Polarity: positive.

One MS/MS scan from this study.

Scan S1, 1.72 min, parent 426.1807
110.0714 100 C5H8N3+
70.0654 19 C4H8N+
311.1172 15 C13H19N4O3S+
72.0810 12 C4H10N+
235.1192 10 C11H15N4O2+
86.0966 6 C5H12N+
129.1025 4
156.0765 4
84.0445 4
361.9568 3
104.0526 3
261.2135 3
120.0813 3
74.0603 3
189.1609 3
116.0708 3
343.4257 3
331.2060 3
Result: C18H28N5O5S+; most likely C18H27N5O5S as [M+H]+. No structure assigned. Estimated probability 0.88.
Possible structures for C18H27N5O5S [M+H]+ (probability): CSCCC(NC(C)=O)C(=O)NC(Cc1cnc[nH]1)C(=O)N1CCCC1C(=O)O (in silico) (0.18); other (0.82)
